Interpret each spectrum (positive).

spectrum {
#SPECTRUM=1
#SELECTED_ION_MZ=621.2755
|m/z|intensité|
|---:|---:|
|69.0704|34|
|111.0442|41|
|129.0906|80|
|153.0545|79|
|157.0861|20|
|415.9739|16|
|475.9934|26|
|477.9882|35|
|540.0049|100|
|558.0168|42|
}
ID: Fragments with one fitting formula: 157.0861 C8H13O3+, 111.0442 C6H7O2+, 69.0704 C5H9+. No confident formula. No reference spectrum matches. It comes off at 301 s.

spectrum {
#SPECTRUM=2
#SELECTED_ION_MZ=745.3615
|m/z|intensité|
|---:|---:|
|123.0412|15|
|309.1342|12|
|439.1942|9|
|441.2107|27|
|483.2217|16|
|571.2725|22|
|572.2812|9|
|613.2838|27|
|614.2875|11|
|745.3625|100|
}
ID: C34H58NaO16+; most likely C34H58O16 as [M+Na]+. No structure assigned. Class: Peptidomimetics. This ion alone may not settle the call. It comes off at 303 s.
Annotated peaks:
745.3625 = precursor
613.2838 = C28H46NaO13+
572.2812 = C26H45NaO12+•
571.2725 = C26H44NaO12+
483.2217 = C22H36NaO10+
441.2107 = C20H34NaO9+
439.1942 = C20H32NaO9+
309.1342 = C16H21O6+

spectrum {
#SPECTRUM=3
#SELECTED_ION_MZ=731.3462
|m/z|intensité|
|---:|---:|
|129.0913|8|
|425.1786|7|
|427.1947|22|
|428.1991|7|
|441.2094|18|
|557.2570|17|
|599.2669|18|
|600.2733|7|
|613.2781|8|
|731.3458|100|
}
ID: Fragments with one fitting formula: 129.0913 C7H13O2+. No confident formula. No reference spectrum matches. It comes off at 306 s.

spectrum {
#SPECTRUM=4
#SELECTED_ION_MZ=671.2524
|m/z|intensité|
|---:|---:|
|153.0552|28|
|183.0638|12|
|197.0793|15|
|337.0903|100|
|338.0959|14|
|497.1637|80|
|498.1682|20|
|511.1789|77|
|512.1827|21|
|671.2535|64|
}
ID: Fragments with one fitting formula: 153.0552 C8H9O3+. No confident formula. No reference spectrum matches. It comes off at 310 s.

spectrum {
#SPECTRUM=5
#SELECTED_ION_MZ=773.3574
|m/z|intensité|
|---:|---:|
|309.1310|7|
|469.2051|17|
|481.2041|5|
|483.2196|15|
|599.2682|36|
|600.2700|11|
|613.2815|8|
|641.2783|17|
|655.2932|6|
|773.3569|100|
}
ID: No confident formula. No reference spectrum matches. It comes off at 315 s.

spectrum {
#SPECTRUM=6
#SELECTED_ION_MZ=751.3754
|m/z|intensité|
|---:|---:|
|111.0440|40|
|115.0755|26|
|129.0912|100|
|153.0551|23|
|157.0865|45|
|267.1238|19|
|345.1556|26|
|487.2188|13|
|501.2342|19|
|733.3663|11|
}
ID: Best ion formula, uncertain: C35H59O17+. It comes off at 315 s.
Annotated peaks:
733.3663 = C35H57O16+ (loss of H2O)
501.2342 = C24H37O11+
487.2188 = C23H35O11+
345.1556 = C16H25O8+
267.1238 = C14H19O5+
157.0865 = C8H13O3+
153.0551 = C8H9O3+
129.0912 = C7H13O2+
115.0755 = C6H11O2+
111.0440 = C6H7O2+

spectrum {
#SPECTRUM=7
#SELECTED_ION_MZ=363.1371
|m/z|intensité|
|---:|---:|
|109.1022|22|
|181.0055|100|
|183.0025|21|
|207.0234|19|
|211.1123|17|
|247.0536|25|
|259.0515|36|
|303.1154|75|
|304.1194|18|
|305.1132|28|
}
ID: Losses from the precursor: C2H4O2 to 303.1154. No confident formula. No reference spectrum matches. It comes off at 327 s.

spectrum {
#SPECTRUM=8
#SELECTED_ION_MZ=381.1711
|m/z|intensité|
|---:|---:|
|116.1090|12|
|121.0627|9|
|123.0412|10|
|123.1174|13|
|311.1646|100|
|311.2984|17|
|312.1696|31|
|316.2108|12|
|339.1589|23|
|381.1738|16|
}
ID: Best ion formula, uncertain: C23H25O5+. A better scan would help confirm this. It comes off at 327 s.
Chance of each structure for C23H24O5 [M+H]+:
rotiorin, CCC(C)C=C(C)C=CC1=CC2=CC3=C(C(C)=O)C(=O)OC3(C)C(=O)C2=CO1 0.13
none of these 0.87
Annotated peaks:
339.1589 = C21H23O4+ (loss of C2H2O)
311.1646 = C20H23O3+ (loss of C3H2O2)
123.1174 = C9H15+

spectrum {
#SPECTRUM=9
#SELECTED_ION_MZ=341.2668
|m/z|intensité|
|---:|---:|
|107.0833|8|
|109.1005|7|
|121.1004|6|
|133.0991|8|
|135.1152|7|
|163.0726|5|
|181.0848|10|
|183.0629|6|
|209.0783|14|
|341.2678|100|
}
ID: Best ion formula, uncertain: C18H38NaO4+. It comes off at 338 s.

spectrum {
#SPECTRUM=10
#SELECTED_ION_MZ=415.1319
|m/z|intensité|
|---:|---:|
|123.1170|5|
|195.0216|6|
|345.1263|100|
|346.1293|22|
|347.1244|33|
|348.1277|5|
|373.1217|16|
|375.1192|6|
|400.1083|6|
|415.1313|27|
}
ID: [M+H]+ of C23H23ClO5; a weak lead is Rubrorotiorin, CCC(C)C=C(C)C=CC1=CC2=C(Cl)C(=O)C3(C)OC(=O)C(C(C)=O)=C3C2=CO1 or something close to it. It comes off at 339 s.
Chance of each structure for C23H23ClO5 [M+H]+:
Rubrorotiorin, CCC(C)C=C(C)C=CC1=CC2=C(Cl)C(=O)C3(C)OC(=O)C(C(C)=O)=C3C2=CO1 0.35
CCC(C)C=C(C)C=CC1=CC2=C(Cl)C3=C(C(C)=O)C(=O)OC3(C)C(=O)C2=CO1 0.16
none of these 0.49
Annotated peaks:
415.1313 = precursor
373.1217 = C21H22ClO4+ (loss of C2H2O)
345.1263 = C20H22ClO3+ (loss of C3H2O2)
195.0216 = C10H8ClO2+
123.1170 = C9H15+

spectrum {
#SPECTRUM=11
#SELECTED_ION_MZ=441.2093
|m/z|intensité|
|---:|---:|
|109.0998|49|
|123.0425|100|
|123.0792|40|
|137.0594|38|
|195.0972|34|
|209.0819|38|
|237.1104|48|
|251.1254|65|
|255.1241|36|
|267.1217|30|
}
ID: Best ion formula, uncertain: C20H34NaO9+. A better scan would help confirm this. It comes off at 367 s.
Annotated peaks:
267.1217 = C12H20NaO5+
255.1241 = C13H19O5+
251.1254 = C12H20NaO4+
237.1104 = C11H18NaO4+
137.0594 = C8H9O2+
123.0792 = C6H12NaO+

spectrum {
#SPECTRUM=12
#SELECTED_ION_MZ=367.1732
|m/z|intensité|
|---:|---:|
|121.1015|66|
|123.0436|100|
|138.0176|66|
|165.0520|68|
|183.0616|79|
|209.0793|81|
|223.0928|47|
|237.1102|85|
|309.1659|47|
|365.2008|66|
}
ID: Fragments with one fitting formula: 121.1015 C9H13+. No confident formula. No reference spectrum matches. It comes off at 367 s.

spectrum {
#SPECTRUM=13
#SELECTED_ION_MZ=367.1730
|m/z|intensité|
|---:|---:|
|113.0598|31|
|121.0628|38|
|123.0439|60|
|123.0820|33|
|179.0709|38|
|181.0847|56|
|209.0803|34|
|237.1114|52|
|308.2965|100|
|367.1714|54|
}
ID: Fragments with one fitting formula: 113.0598 C6H9O2+. No confident formula. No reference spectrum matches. It comes off at 371 s.

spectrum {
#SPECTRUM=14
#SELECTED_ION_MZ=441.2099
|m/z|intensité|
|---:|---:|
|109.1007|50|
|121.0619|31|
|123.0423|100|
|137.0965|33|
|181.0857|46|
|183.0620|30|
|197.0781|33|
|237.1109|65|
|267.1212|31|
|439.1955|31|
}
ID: C20H34NaO9+; most likely C20H34O9 as [M+Na]+. No structure assigned. A better scan would help confirm this. It comes off at 371 s.
Annotated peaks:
267.1212 = C12H20NaO5+
237.1109 = C11H18NaO4+
197.0781 = C8H14NaO4+
181.0857 = C10H13O3+
137.0965 = C9H13O+
121.0619 = C6H10NaO+
109.1007 = C8H13+

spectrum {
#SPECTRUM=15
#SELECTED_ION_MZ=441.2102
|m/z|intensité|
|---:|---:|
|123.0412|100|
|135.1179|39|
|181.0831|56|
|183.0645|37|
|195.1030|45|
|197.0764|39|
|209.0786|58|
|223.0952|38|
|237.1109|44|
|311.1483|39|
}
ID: C20H34NaO9+; most likely C20H34O9 as [M+Na]+. No structure assigned. A better scan would help confirm this. It comes off at 372 s.
Annotated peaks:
311.1483 = C14H24NaO6+
237.1109 = C11H18NaO4+
223.0952 = C10H16NaO4+
195.1030 = C11H15O3+
181.0831 = C8H14NaO3+
135.1179 = C10H15+

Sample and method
Sample origin: Coniochaeta discospora
Instrument: impact HD
Preparation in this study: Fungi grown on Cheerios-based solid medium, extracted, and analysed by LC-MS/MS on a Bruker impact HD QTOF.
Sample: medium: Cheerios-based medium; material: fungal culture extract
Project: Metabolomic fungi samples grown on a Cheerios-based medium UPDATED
